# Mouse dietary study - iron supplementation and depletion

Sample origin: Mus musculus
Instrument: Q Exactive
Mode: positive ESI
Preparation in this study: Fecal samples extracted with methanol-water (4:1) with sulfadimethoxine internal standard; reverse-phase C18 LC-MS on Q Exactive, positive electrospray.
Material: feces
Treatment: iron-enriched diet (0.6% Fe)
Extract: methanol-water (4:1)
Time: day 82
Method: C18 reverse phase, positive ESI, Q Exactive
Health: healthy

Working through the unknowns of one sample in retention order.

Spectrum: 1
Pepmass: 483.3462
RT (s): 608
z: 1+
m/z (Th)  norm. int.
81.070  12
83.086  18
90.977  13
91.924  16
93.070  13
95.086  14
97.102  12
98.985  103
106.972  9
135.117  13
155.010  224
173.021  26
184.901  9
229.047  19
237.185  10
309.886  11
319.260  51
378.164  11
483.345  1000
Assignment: Low-mass fragments fit 135.117 C10H15+, 97.102 C7H13+, 95.086 C7H11+, 93.070 C7H9+, 83.086 C6H11+, 81.070 C6H9+. Ranked ion formulas (unconfirmed): C24H52O7P+ (69% of fragment height); C29H48NaO4+ (69% of fragment height).

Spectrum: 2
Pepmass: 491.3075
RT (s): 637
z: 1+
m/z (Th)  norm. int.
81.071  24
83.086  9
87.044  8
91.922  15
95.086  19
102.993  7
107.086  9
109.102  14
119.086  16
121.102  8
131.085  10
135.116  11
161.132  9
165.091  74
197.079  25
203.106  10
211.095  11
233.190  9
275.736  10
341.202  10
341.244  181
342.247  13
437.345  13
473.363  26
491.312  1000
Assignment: Low-mass fragments fit 131.085 C10H11+, 119.086 C9H11+, 109.102 C8H13+, 95.086 C7H11+, 83.086 C6H11+, 81.071 C6H9+.

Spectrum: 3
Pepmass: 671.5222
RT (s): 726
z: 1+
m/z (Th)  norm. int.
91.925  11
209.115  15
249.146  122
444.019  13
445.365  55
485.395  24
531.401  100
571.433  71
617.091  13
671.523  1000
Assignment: Ranked ion formulas (unconfirmed): C37H71N2O8+ (81% of fragment height).
